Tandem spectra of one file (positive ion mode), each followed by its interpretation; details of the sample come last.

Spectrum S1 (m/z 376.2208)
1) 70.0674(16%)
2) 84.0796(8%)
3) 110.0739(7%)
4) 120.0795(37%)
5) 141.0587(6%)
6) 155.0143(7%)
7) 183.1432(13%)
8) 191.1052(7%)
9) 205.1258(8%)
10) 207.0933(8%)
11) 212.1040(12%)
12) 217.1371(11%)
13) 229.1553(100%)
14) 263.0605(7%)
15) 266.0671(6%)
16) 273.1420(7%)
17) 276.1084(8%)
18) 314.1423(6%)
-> Fragment formulas: 229.1553 C11H21N2O3+, 212.1040 C9H14N3O3+, 120.0795 C8H10N+. Tentative composition C20H30N3O4+. Confidence 0.58. It comes off at 2.6 min.
Chance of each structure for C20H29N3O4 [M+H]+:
Phe-Pro-Ile, CCC(C)C(NC(=O)C1CCCN1C(=O)C(N)Cc1ccccc1)C(=O)O 31%
CC(C)C(NC(=O)C1CCN(C(=O)C(N)Cc2ccccc2)CC1)C(=O)O 5%
none of these 64%

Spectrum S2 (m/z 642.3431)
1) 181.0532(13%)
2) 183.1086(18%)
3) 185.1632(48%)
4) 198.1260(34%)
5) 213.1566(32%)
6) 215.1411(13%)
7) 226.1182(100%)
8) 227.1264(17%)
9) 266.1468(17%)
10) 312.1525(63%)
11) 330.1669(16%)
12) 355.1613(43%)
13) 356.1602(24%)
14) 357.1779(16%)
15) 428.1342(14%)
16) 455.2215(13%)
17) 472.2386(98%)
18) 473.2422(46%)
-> Tentative composition C28H48N7O10+. This scan alone may not settle the call. Confidence 0.75. It comes off at 2.3 min.

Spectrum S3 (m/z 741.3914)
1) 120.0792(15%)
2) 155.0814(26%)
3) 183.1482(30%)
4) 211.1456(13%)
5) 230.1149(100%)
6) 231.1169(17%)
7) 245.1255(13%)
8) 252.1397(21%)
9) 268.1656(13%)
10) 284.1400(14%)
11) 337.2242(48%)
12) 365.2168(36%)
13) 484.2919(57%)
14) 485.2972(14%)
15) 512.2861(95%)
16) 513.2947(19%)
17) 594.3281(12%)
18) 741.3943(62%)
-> Fragments: 268.1656 C13H22N3O3+, 183.1482 C10H19N2O+, 155.0814 C7H11N2O2+, 120.0792 C8H10N+. Tentatively CCC(C)C(NC(=O)C1CCCN1C(=O)CNC(=O)C1CCCN1C(=O)C(N)Cc1ccccc1)C(=O)N1CCCC1C(=O)NC(CC(N)=O)C(=O)O or a related isomer (C36H52N8O9, [M+H]+). Confidence 0.53. It comes off at 2.7 min.
Chance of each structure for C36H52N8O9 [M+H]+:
CCC(C)C(NC(=O)C1CCCN1C(=O)CNC(=O)C1CCCN1C(=O)C(N)Cc1ccccc1)C(=O)N1CCCC1C(=O)NC(CC(N)=O)C(=O)O 53%
CC(C)CC(NC(=O)C1CCCN1C(=O)CNC(=O)C1CCCN1C(=O)C(N)Cc1ccccc1)C(=O)N1CCCC1C(=O)NC(CC(N)=O)C(=O)O (in silico) 3%
none of these 44%

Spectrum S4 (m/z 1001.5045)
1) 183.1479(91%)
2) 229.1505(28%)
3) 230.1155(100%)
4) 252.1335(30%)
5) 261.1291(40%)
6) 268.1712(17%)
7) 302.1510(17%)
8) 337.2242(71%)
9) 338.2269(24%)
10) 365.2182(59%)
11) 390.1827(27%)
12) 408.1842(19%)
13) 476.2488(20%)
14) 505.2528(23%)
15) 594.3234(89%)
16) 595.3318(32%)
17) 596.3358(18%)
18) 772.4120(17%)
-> Likely formula C50H68N10O12 ([M+H]+, ion C50H69N10O12+). This scan alone may not settle the call. Confidence 0.87. It comes off at 2.8 min.
Chance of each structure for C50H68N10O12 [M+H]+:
CCC(C)C(NC(=O)C1CCCN1C(=O)CNC(=O)C1CCCN1C(=O)C(Cc1ccccc1)NC(=O)C1CCCN1C(=O)C(N)Cc1ccc(O)cc1)C(=O)N1CCCC1C(=O)NC(CC(N)=O)C(=O)O 39%
none of these 61%

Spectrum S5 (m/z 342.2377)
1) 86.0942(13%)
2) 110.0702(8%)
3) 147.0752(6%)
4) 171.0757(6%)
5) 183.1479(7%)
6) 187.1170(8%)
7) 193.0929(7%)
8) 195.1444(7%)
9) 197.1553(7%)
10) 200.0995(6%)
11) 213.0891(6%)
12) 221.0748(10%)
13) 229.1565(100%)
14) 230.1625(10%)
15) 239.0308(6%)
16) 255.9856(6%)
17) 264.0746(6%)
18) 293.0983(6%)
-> Main product ions: 183.1479 C10H19N2O+, 110.0702 C5H8N3+. Likely formula C17H31N3O4 ([M+H]+, ion C17H32N3O4+). Confidence 0.83. It comes off at 2.3 min.
Chance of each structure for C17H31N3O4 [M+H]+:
diprotin A, CCC(C)C(N)C(=O)N1CCCC1C(=O)NC(C(=O)O)C(C)CC 22%
CCC(C)C(N)C(=O)N1CCC(C(=O)NC(C(=O)O)C(C)C)CC1 4%
Ile-Pro-Leu, CCC(C)C(N)C(=O)N1CCCC1C(=O)NC(CC(C)C)C(=O)O 3%
none of these 71%

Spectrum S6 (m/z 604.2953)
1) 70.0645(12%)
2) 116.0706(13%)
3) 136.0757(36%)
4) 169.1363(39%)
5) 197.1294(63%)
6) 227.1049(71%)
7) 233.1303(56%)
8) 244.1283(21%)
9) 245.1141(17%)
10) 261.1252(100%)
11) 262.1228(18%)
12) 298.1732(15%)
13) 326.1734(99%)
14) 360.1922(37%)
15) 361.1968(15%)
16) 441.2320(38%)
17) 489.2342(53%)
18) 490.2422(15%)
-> Fragment formulas: 489.2342 C24H33N4O7+, 197.1294 C10H17N2O2+, 136.0757 C8H10NO+. [M+H]+ of C29H41N5O9; probably beta-casochemotide-1, CC(C)C(NC(=O)C1CCCN1C(=O)C(N)Cc1ccc(O)cc1)C(=O)NC(CCC(=O)O)C(=O)N1CCCC1C(=O)O or a near isomer. Likely class: Polypeptides. Confidence 0.72. It comes off at 2.2 min.
Chance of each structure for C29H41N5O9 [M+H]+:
beta-casochemotide-1, CC(C)C(NC(=O)C1CCCN1C(=O)C(N)Cc1ccc(O)cc1)C(=O)NC(CCC(=O)O)C(=O)N1CCCC1C(=O)O 72%
none of these 28%

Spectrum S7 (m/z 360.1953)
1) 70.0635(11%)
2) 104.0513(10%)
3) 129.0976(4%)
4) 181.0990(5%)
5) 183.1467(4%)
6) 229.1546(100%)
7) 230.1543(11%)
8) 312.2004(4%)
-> Fragment formulas: 229.1546 C11H21N2O3+, 70.0635 C4H8N+. Likely formula C16H29N3O4S ([M+H]+, ion C16H30N3O4S+). Confidence 0.87. It comes off at 2.3 min.
Chance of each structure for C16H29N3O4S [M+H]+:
Met-Pro-Ile, CCC(C)C(NC(=O)C1CCCN1C(=O)C(N)CCSC)C(=O)O 26%
Met-Pro-Leu, CSCCC(N)C(=O)N1CCCC1C(=O)NC(CC(C)C)C(=O)O 21%
none of these 53%

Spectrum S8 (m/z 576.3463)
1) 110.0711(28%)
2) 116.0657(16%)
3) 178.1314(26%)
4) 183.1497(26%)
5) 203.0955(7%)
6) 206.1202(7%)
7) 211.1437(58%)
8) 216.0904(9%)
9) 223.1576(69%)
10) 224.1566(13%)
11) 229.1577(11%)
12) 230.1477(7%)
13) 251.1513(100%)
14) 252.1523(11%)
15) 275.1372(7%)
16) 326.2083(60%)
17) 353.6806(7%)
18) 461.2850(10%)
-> Likely formula C28H45N7O6 ([M+H]+, ion C28H46N7O6+). This scan alone may not settle the call. Confidence 0.75. It comes off at 2.5 min.
Chance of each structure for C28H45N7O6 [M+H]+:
CC(C)CC(NC(=O)C1CCCN1C(=O)C(CC(C)C)NC(=O)C(N)Cc1cnc[nH]1)C(=O)N1CCCC1C(=O)O 28%
CCC(C)C(NC(=O)C1CCCN1C(=O)C(NC(=O)C(N)Cc1cnc[nH]1)C(C)CC)C(=O)N1CCCC1C(=O)O (in silico) 3%
none of these 69%

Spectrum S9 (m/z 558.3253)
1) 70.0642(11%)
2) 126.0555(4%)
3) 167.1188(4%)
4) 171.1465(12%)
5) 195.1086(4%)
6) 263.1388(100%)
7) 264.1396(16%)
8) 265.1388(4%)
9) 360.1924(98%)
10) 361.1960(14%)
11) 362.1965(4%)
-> Fragment formulas: 360.1924 C19H26N3O4+, 263.1388 C14H19N2O3+, 70.0642 C4H8N+. [M+H]+ of C29H43N5O6; probably CC(C)C(N)C(=O)NC(C(=O)N1CCCC1C(=O)N1CCCC1C(=O)NC(Cc1ccccc1)C(=O)O)C(C)C or a near isomer. Likely class: Polypeptides. Confidence 0.77. It comes off at 2.7 min.
Chance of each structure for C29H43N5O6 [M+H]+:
CC(C)C(N)C(=O)NC(C(=O)N1CCCC1C(=O)N1CCCC1C(=O)NC(Cc1ccccc1)C(=O)O)C(C)C 77%
none of these 23%

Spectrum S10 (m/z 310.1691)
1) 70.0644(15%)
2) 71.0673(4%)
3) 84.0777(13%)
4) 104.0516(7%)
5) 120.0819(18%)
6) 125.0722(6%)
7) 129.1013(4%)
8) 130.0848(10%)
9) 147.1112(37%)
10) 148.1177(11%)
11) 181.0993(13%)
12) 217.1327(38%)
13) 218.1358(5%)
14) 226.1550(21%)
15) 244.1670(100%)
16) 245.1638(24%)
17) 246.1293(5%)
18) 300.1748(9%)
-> Tentative composition C19H21FN3+. This scan alone may not settle the call. Some main peaks are unassigned, so the spectrum may be mixed. It comes off at 2.3 min.

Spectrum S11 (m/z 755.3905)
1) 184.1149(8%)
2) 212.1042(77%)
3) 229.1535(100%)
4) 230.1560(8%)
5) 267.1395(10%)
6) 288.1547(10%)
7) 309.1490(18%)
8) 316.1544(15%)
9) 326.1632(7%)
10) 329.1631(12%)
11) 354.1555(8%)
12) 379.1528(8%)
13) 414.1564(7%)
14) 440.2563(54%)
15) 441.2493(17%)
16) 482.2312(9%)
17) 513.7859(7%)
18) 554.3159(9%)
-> Tentative composition C33H55N8O12+. This scan alone may not settle the call. Confidence 0.73. It comes off at 2.5 min.

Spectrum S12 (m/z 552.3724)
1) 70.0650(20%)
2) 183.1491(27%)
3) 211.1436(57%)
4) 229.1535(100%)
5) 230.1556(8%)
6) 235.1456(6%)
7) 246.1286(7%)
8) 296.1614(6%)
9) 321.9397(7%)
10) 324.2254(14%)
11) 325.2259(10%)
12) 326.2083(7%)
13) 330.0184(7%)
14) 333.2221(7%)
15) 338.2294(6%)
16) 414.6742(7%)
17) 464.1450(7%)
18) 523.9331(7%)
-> Assigned ions: 229.1535 C11H21N2O3+, 211.1436 C11H19N2O2+, 183.1491 C10H19N2O+, 70.0650 C4H8N+. Tentative composition C28H50N5O6+. Confidence 0.59. It comes off at 2.9 min.
Chance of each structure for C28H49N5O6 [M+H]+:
CCC(C)C(N)C(=O)N1CCCC1C(=O)NC(C(=O)N1CCCC1C(=O)NC(C(=O)O)C(C)CC)C(C)CC (in silico) 20%
none of these 80%

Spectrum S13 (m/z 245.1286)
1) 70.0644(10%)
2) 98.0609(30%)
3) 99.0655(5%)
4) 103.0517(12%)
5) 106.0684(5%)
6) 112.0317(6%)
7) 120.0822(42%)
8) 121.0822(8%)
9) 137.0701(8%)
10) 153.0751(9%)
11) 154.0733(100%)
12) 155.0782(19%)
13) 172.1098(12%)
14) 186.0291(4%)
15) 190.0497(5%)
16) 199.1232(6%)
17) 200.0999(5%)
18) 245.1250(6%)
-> Fragment formulas: 120.0822 C8H10N+, 103.0517 C3H7N2O2+, 98.0609 C5H8NO+, 70.0644 C4H8N+. Tentatively cyclo(L-Phe-D-Pro), O=C1NC(Cc2ccccc2)C(=O)N2CCCC12 or a related isomer (C14H16N2O2, [M+H]+). Likely class: Carboxylic acids and derivatives. Confidence 0.58. It comes off at 2.5 min.
Chance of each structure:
cyclo(L-Phe-D-Pro), O=C1NC(Cc2ccccc2)C(=O)N2CCCC12 as [M+H]+ 58%
Prolylyphenylalanine, O=C(O)C(Cc1ccccc1)NC(=O)C1CCCN1 as [M+H-H2O]+ 7%
none of these 35%

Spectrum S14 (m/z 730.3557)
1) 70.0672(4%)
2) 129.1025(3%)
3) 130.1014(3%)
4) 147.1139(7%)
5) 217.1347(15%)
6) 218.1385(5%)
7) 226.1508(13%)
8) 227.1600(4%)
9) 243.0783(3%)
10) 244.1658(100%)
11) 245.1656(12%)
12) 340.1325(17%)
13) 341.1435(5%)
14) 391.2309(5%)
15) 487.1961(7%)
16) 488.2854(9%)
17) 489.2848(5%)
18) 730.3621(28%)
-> Peaks explained: 244.1658 C11H22N3O3+, 226.1508 C6H20N5O4+, 147.1139 C6H15N2O2+. Likely formula C35H51N7O8S ([M+H]+, ion C35H52N7O8S+). Likely class: Carboxylic acids and derivatives. Confidence 0.84. It comes off at 2.6 min.

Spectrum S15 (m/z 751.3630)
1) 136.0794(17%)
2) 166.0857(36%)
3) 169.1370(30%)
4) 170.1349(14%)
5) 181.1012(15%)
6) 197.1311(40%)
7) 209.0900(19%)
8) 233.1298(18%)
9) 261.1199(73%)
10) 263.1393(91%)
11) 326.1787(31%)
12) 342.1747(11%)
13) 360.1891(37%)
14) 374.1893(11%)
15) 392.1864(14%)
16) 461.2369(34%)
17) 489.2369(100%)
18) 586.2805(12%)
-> Tentatively CC(C)C(NC(=O)C1CCCN1C(=O)C(N)Cc1ccc(O)cc1)C(=O)NC(CCC(=O)O)C(=O)N1CCCC1C(=O)NC(Cc1ccccc1)C(=O)O or a related isomer (C38H50N6O10, [M+H]+). This scan alone may not settle the call. Confidence 0.53. It comes off at 2.7 min.
Chance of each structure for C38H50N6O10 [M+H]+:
CC(C)C(NC(=O)C1CCCN1C(=O)C(N)Cc1ccc(O)cc1)C(=O)NC(CCC(=O)O)C(=O)N1CCCC1C(=O)NC(Cc1ccccc1)C(=O)O 53%
none of these 47%

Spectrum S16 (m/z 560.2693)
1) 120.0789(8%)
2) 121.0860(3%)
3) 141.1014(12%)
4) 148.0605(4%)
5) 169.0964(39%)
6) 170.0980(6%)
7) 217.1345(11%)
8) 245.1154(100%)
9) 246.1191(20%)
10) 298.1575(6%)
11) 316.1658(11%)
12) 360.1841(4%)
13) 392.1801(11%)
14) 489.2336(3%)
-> Peaks explained: 217.1345 C13H17N2O+, 169.0964 C8H13N2O2+, 141.1014 C7H13N2O+. [M+H]+ of C27H37N5O8; probably CC(N)C(=O)N1CCCC1C(=O)NC(Cc1ccccc1)C(=O)N1CCCC1C(=O)NC(CCC(=O)O)C(=O)O or a near isomer. Likely class: Polypeptides. Confidence 0.76. It comes off at 2.3 min.
Chance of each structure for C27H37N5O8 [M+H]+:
CC(N)C(=O)N1CCCC1C(=O)NC(Cc1ccccc1)C(=O)N1CCCC1C(=O)NC(CCC(=O)O)C(=O)O 76%
none of these 24%

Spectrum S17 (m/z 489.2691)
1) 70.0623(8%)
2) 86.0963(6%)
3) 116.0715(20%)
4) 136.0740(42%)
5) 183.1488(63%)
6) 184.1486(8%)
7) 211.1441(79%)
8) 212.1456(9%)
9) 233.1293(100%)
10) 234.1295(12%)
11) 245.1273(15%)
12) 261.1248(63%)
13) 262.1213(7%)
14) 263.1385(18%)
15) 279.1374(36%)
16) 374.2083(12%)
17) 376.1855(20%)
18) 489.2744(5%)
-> Fragment formulas: 376.1855 C19H26N3O5+, 279.1374 C19H19O2+, 233.1293 C13H17N2O2+, 211.1441 C11H19N2O2+, 183.1488 C10H19N2O+, 116.0715 C5H10NO2+. Tentatively CC(C)CC(N)C(=O)N1CCCC1C(=O)NC(Cc1ccc(O)cc1)C(=O)N1CCCC1C(=O)O or a related isomer (C25H36N4O6, [M+H]+). Likely class: Polypeptides. Confidence 0.52. It comes off at 2.4 min.
Chance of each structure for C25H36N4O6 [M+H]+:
CC(C)CC(N)C(=O)N1CCCC1C(=O)NC(Cc1ccc(O)cc1)C(=O)N1CCCC1C(=O)O 34%
CCC(C)C(N)C(=O)N1CCCC1C(=O)NC(Cc1ccc(O)cc1)C(=O)N1CCCC1C(=O)O (in silico) 6%
none of these 60%

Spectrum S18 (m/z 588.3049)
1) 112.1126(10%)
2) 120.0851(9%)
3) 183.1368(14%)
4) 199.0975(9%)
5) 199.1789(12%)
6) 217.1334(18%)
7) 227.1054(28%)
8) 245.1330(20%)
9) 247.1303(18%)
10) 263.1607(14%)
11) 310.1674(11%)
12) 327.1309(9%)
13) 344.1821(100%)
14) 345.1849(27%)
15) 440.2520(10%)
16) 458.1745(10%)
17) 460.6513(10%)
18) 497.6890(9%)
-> Likely formula C29H41N5O8 ([M+H]+, ion C29H42N5O8+). This scan alone may not settle the call. Confidence 0.89. It comes off at 2.6 min.

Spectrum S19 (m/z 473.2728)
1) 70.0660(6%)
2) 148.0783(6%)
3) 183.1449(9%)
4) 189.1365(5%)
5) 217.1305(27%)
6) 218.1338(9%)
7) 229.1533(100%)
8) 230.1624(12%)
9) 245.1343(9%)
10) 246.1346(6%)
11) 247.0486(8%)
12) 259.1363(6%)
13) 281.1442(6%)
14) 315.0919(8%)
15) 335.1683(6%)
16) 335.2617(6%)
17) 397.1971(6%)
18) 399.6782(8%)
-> Likely formula C25H36N4O5 ([M+H]+, ion C25H37N4O5+). Likely class: Polypeptides. This scan alone may not settle the call. Confidence 0.92. It comes off at 2.8 min.
Chance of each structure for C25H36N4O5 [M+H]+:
CCC(C)C(NC(=O)C1CCCN1C(=O)C(Cc1ccccc1)NC(=O)C1CCCN1)C(=O)O (in silico) 17%
CC(C)CC(NC(=O)C1CCCN1C(=O)C(Cc1ccccc1)NC(=O)C1CCCN1)C(=O)O (in silico) 3%
none of these 80%

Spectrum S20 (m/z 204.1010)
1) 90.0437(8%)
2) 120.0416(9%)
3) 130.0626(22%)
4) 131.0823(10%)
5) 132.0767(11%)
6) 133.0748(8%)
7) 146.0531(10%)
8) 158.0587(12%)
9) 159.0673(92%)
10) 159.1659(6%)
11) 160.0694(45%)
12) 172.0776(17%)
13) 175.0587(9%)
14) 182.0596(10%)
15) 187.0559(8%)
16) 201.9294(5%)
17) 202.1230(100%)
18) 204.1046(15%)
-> Tentative composition C12H14NO2+. This scan alone may not settle the call. Some main peaks are unassigned, so the spectrum may be mixed. It comes off at 2.8 min.

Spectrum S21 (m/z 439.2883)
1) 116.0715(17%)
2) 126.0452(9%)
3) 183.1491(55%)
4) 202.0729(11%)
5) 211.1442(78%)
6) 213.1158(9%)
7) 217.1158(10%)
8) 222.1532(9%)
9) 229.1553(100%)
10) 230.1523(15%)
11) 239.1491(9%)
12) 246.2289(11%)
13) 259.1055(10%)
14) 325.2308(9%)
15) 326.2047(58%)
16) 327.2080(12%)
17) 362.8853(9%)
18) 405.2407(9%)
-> Likely formula C22H38N4O5 ([M+H]+, ion C22H39N4O5+). This scan alone may not settle the call. Confidence 0.82. It comes off at 2.3 min.
Chance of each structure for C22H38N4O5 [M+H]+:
CCC(C)C(N)C(=O)N1CCCC1C(=O)NC(CC(C)C)C(=O)N1CCCC1C(=O)O (in silico) 6%
CC(C)CC(N)C(=O)N1CCCC1C(=O)NC(CC(C)C)C(=O)N1CCCC1C(=O)O (in silico) 5%
CCC(C)C(NC(=O)C1CCCN1C(=O)C(N)CC(C)C)C(=O)N1CCCC1C(=O)O (in silico) 3%
none of these 86%

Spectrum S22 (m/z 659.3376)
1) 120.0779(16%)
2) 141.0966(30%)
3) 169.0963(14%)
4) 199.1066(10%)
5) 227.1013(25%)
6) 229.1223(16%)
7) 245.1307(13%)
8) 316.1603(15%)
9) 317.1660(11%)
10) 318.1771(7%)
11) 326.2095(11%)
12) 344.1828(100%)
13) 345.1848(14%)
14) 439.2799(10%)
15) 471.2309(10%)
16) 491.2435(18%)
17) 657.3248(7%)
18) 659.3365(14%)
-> Likely formula C32H46N6O9 ([M+H]+, ion C32H47N6O9+). Likely class: Carboxylic acids and derivatives. This scan alone may not settle the call. Confidence 0.92. It comes off at 2.6 min.
Chance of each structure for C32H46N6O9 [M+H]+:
CC(N)C(=O)N1CCCC1C(=O)NC(Cc1ccccc1)C(=O)N1CCCC1C(=O)NC(CCC(=O)O)C(=O)NC(C(=O)O)C(C)C (in silico) 20%
none of these 80%

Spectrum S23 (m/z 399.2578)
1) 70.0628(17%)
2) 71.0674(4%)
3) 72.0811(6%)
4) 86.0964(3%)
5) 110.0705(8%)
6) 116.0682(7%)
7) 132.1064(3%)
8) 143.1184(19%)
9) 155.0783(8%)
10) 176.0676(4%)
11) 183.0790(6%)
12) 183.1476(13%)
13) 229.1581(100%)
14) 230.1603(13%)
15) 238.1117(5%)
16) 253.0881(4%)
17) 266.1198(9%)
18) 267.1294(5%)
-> Main product ions: 229.1581 C16H21O+, 183.1476 C10H19N2O+, 143.1184 C7H15N2O+. Likely formula C19H34N4O5 ([M+H]+, ion C19H35N4O5+). Confidence 0.76. It comes off at 2.2 min.
Chance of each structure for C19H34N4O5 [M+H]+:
CCC(C)C(NC(=O)C1CCCN1C(=O)C(NC(=O)C(C)N)C(C)C)C(=O)O 14%
CCC(C)C(NC(=O)C1CCCN1C(=O)C(NC(=O)CN)C(C)CC)C(=O)O (in silico) 3%
none of these 83%

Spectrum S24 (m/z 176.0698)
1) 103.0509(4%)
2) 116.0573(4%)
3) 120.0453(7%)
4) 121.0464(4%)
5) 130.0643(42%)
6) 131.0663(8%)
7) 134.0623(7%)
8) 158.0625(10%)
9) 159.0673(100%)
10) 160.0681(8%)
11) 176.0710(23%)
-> Likely formula C10H9NO2 ([M+H]+, ion C10H10NO2+). This scan alone may not settle the call. Confidence 0.77. It comes off at 2.2 min.
Chance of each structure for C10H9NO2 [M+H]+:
Cc1cc(O)c2ccccc2[n+]1[O-] (in silico) 13%
none of these 87%

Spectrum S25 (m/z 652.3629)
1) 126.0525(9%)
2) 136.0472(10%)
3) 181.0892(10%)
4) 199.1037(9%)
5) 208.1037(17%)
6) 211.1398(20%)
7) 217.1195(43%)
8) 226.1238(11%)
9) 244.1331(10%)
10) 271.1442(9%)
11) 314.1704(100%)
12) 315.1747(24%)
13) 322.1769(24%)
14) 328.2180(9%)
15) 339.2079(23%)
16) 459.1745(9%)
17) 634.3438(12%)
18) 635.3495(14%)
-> Likely formula C30H49N7O9 ([M+H]+, ion C30H50N7O9+). This scan alone may not settle the call. Confidence 0.79. It comes off at 2.1 min.
Chance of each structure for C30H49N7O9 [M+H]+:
CC(C)CC(NC(=O)C1CCCN1C(=O)C(N)CCC(N)=O)C(=O)N1CCCC1C(=O)N1CCCC1C(=O)NC(C(=O)O)C(C)O (in silico) 11%
none of these 89%

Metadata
Organism or sample type: Pseudomonas aeruginosa
Mass spectrometer: microTOF LC
Study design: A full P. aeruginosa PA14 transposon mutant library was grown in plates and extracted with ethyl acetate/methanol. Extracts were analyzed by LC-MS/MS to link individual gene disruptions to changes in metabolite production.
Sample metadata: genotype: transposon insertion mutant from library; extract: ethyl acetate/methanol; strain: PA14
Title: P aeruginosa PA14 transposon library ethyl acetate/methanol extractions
